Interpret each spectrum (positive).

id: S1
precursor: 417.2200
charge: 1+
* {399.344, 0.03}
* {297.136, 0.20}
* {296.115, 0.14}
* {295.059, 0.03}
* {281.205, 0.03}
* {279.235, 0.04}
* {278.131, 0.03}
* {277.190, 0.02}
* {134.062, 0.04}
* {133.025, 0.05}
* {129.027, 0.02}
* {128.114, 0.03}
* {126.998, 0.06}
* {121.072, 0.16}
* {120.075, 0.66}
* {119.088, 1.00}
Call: Best ion formula, uncertain: C23H33N2O3S+. Confidence 0.54. tR 257 s.
Annotated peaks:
m/z 297.136 C18H19NO3+•
m/z 119.088 C6H15S+

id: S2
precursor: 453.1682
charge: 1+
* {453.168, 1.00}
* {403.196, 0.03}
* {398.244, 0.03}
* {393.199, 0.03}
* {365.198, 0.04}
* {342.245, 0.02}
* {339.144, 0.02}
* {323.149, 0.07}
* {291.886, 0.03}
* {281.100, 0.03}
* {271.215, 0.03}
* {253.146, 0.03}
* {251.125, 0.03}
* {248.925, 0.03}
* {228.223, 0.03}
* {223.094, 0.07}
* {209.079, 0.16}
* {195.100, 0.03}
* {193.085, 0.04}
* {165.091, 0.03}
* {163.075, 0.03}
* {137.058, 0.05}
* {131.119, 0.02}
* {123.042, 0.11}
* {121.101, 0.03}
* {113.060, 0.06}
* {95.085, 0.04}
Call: Fragments with one fitting formula: 121.101 C9H13+, 113.060 C6H9O2+, 95.085 C7H11+. tR 263 s.

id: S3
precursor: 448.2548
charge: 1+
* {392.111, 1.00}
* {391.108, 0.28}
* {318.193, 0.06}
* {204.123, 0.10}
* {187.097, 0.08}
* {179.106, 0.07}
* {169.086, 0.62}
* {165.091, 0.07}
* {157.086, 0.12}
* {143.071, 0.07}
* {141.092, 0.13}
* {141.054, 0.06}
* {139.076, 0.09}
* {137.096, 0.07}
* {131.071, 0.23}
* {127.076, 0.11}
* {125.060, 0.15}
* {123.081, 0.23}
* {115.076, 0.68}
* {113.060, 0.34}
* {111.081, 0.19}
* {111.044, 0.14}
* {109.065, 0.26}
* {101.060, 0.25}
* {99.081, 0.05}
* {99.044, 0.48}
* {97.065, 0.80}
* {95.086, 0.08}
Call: Fragments with one fitting formula: 169.086 C9H13O3+, 157.086 C8H13O3+, 143.071 C7H11O3+, 139.076 C8H11O2+, 137.096 C9H13O+, 131.071 C6H11O3+, 127.076 C7H11O2+, 125.060 C7H9O2+, 123.081 C8H11O+, 115.076 C6H11O2+, 113.060 C6H9O2+, 111.081 C7H11O+, 111.044 C6H7O2+, 109.065 C7H9O+, 101.060 C5H9O2+, 99.081 C6H11O+, 99.044 C5H7O2+, 97.065 C6H9O+, 95.086 C7H11+. tR 264 s.

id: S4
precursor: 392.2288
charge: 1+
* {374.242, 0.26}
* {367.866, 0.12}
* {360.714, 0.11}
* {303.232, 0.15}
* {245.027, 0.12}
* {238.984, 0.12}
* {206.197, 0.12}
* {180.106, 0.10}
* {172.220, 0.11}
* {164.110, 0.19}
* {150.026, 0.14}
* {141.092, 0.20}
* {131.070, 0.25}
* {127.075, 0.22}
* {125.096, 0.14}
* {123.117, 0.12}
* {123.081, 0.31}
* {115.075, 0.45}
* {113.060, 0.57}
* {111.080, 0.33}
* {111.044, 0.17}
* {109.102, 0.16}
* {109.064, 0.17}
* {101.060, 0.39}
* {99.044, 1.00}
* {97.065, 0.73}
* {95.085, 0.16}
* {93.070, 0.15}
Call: Best ion formula, uncertain: C18H34NO8+. Confidence 0.64. tR 269 s.
Annotated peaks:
m/z 141.092 C8H13O2+
m/z 131.070 C6H11O3+
m/z 127.075 C7H11O2+
m/z 125.096 C8H13O+
m/z 123.117 C9H15+
m/z 123.081 C8H11O+
m/z 115.075 C6H11O2+
m/z 113.060 C6H9O2+
m/z 111.080 C7H11O+
m/z 111.044 C6H7O2+
m/z 109.102 C8H13+
m/z 109.064 C7H9O+
m/z 101.060 C5H9O2+
m/z 99.044 C5H7O2+
m/z 97.065 C6H9O+
m/z 95.085 C7H11+
m/z 93.070 C7H9+

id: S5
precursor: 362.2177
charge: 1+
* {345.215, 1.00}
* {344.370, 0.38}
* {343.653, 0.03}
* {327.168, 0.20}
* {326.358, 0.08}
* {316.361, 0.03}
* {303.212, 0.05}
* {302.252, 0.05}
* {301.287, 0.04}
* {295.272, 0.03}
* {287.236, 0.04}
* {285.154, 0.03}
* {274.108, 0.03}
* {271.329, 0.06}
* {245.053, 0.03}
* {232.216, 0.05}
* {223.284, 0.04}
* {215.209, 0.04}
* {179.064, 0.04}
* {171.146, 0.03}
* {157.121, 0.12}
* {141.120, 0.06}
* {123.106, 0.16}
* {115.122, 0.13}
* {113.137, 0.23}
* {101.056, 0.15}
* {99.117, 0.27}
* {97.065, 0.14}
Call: Composition C17H32NO7+; not identified further. This scan alone may not settle the call. Confidence 0.95. tR 269 s.
Annotated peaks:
m/z 157.121 C9H17O2+
m/z 99.117 C7H15+
m/z 97.065 C6H9O+

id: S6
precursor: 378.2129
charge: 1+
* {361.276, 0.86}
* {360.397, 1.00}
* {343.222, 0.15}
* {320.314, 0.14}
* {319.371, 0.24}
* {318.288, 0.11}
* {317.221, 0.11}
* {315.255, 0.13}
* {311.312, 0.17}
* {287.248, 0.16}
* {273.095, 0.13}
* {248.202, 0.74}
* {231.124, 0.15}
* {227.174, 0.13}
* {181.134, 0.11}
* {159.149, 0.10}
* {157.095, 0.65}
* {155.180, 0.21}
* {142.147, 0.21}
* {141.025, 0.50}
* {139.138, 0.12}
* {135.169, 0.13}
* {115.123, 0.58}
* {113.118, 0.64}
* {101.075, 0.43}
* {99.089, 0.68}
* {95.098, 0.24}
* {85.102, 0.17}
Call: Fragments with one fitting formula: 155.180 C11H23+, 115.123 C6H15N2+. tR 268 s.

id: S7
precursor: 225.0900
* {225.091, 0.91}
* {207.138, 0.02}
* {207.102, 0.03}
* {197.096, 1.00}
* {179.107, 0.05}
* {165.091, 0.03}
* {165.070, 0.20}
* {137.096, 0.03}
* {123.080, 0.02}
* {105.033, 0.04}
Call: Tentatively methyl 2-hydroxy-2,2-diphenylacetate, COC(=O)C(O)(c1ccccc1)c1ccccc1 (C15H14O3, [M+H-H2O]+). Confidence 0.68. tR 276 s.
Annotated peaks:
m/z 225.091 C15H13O2+ precursor
m/z 197.096 C14H13O+ loss of CO
m/z 165.070 C13H9+ loss of C2H4O2
Structure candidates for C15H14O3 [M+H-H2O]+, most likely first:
methyl 2-hydroxy-2,2-diphenylacetate, COC(=O)C(O)(c1ccccc1)c1ccccc1 (0.68)
not listed (0.32)

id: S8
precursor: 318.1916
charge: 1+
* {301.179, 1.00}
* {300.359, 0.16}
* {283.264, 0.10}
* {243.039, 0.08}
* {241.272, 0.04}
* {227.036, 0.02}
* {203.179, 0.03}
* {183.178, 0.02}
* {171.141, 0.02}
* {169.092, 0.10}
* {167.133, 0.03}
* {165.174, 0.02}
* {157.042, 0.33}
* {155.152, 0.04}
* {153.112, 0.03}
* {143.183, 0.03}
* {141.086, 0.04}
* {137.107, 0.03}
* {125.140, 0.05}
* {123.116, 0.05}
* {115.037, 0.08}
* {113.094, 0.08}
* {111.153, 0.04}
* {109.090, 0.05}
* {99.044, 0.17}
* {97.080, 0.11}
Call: Composition C15H28NO6+; not identified further. This scan alone may not settle the call. Some main peaks are unassigned, so the spectrum may be mixed. tR 271 s.

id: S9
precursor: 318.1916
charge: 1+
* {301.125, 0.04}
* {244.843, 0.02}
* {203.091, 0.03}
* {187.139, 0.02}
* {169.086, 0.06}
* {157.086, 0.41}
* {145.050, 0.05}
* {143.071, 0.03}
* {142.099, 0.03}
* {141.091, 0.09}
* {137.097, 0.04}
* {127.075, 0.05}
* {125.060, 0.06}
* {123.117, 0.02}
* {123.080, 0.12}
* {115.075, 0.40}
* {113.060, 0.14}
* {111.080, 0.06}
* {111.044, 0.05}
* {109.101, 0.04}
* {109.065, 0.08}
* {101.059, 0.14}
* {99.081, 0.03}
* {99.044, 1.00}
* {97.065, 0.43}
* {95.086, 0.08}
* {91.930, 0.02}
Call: C15H28NO6+; most likely C15H24O6 as [M+NH4]+. No structure assigned. Confidence 0.88. tR 271 s.
Annotated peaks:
m/z 169.086 C9H13O3+
m/z 157.086 C8H13O3+
m/z 145.050 C6H9O4+
m/z 141.091 C8H13O2+
m/z 137.097 C9H13O+
m/z 127.075 C7H11O2+
m/z 125.060 C7H9O2+
m/z 123.080 C8H11O+
m/z 115.075 C6H11O2+
m/z 113.060 C6H9O2+
m/z 111.080 C7H11O+
m/z 111.044 C6H7O2+
m/z 109.065 C7H9O+
m/z 101.059 C5H9O2+
m/z 99.044 C5H7O2+
m/z 97.065 C6H9O+
m/z 95.086 C7H11+
Structure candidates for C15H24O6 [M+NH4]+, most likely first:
CC=COC1C(C2COC(C)(C)O2)OC2OC(C)(C)OC21 (0.11)
not listed (0.89)

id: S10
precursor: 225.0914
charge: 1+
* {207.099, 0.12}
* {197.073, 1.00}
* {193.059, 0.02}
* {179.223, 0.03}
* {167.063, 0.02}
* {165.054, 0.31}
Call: Composition C15H13O2+; not identified further. This scan alone may not settle the call. tR 265 s.

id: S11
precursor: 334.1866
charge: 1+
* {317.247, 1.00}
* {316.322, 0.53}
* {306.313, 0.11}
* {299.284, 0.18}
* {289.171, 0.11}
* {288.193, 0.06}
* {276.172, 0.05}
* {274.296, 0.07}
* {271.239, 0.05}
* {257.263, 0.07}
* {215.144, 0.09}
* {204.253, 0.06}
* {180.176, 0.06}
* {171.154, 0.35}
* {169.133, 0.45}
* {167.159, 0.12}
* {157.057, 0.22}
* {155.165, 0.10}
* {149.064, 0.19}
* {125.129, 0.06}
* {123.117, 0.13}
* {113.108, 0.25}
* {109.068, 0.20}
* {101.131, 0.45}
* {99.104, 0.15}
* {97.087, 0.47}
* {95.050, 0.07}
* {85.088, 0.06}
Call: Best ion formula, uncertain: C15H28NO7+. This scan alone may not settle the call. Some main peaks are unassigned, so the spectrum may be mixed. tR 279 s.

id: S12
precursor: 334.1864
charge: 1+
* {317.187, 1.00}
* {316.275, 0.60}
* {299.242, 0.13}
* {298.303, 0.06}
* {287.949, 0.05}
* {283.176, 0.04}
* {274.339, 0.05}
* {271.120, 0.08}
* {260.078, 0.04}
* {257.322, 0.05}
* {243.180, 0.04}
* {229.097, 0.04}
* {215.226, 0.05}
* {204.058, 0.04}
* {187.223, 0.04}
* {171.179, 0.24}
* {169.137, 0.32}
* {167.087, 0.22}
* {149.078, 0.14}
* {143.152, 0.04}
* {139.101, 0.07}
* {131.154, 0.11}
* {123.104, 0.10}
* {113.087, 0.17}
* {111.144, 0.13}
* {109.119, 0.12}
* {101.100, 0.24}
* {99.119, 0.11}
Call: Composition C15H28NO7+; not identified further. This scan alone may not settle the call. Some main peaks are unassigned, so the spectrum may be mixed. tR 260 s.

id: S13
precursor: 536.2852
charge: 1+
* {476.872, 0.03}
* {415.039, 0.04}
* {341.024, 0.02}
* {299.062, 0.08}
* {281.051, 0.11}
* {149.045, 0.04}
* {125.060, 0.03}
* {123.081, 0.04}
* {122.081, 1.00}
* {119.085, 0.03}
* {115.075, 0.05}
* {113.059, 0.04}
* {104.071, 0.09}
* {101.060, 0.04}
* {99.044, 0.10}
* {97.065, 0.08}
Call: Formula candidates: C28H42NO9+ (score 0.52, explains 76%). Under C28H42NO9+: main product ions: 149.045 C5H9O5+, 123.081 C8H11O+, 115.075 C6H11O2+, 113.059 C6H9O2+, 99.044 C5H7O2+, 97.065 C6H9O+. tR 262 s.

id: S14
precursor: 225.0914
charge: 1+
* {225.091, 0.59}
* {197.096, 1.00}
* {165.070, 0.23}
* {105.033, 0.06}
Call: Tentatively methyl 2-hydroxy-2,2-diphenylacetate, COC(=O)C(O)(c1ccccc1)c1ccccc1 (C15H14O3, [M+H-H2O]+). Confidence 0.69. tR 265 s.
Annotated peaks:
m/z 225.091 C15H13O2+ precursor
m/z 197.096 C14H13O+ loss of CO
m/z 165.070 C13H9+ loss of C2H4O2
m/z 105.033 C7H5O+
Structure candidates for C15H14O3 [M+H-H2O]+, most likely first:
methyl 2-hydroxy-2,2-diphenylacetate, COC(=O)C(O)(c1ccccc1)c1ccccc1 (0.69)
not listed (0.31)

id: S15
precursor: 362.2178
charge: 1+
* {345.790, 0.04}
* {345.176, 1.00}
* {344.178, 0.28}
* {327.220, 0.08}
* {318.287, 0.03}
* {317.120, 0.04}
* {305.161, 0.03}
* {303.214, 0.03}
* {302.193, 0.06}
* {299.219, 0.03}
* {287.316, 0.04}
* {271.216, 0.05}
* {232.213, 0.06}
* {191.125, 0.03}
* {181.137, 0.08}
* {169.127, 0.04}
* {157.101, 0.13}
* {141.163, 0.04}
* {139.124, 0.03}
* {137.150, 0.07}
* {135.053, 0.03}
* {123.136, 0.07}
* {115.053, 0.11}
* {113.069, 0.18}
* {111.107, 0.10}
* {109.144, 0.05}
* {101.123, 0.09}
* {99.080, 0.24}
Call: Composition C17H32NO7+; not identified further. This scan alone may not settle the call. tR 279 s.

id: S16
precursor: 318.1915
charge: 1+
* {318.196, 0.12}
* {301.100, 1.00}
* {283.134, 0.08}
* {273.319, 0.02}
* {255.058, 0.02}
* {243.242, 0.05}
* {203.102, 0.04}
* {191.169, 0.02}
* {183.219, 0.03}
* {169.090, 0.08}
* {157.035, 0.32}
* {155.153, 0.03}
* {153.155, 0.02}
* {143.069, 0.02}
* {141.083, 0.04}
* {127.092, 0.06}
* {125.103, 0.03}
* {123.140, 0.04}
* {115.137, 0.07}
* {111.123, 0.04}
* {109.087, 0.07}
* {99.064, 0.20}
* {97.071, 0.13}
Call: Composition C15H28NO6+; not identified further. This scan alone may not settle the call. Some main peaks are unassigned, so the spectrum may be mixed. tR 282 s.

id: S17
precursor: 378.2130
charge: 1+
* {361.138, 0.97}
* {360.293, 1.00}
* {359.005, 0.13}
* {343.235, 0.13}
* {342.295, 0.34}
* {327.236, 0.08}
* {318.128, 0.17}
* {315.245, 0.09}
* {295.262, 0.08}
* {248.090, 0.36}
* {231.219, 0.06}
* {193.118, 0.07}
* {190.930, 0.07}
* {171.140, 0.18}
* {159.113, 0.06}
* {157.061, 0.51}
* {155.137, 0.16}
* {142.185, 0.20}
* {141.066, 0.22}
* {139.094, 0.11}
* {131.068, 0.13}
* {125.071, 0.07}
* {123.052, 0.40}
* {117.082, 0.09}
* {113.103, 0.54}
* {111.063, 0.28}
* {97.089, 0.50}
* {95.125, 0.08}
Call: Fragments with one fitting formula: 159.113 C7H15N2O2+, 157.061 C6H9N2O3+, 141.066 C6H9N2O2+. tR 278 s.

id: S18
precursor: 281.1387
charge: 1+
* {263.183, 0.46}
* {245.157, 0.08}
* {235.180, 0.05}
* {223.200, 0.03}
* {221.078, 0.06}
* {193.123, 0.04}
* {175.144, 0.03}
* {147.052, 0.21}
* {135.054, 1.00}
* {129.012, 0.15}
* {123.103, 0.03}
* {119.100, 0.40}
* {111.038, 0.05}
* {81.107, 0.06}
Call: Composition C15H21O5+; not identified further. This scan alone may not settle the call. Some main peaks are unassigned, so the spectrum may be mixed. tR 259 s.

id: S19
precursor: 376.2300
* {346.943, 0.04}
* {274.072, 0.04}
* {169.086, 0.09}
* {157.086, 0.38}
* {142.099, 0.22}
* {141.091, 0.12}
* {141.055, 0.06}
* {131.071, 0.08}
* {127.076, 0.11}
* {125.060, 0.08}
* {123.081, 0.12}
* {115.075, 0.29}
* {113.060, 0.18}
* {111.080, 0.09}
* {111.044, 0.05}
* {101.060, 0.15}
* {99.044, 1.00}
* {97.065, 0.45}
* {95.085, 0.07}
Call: Formula candidates: C16H35NNaO7+ (score 0.72, explains 95%). The first would be C16H35NO7 as [M+Na]+. Under C16H35NNaO7+: main product ions: 169.086 C9H13O3+, 157.086 C8H13O3+, 141.091 C8H13O2+, 141.055 C7H9O3+, 131.071 C6H11O3+, 127.076 C7H11O2+, 125.060 C7H9O2+, 123.081 C8H11O+, 115.075 C6H11O2+, 113.060 C6H9O2+, 111.080 C7H11O+, 111.044 C6H7O2+, 101.060 C5H9O2+, 99.044 C5H7O2+, 97.065 C6H9O+, 95.085 C7H11+. tR 272 s.

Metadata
Organism: Homo sapiens
MS platform: LTQ Velos ETD
Sample: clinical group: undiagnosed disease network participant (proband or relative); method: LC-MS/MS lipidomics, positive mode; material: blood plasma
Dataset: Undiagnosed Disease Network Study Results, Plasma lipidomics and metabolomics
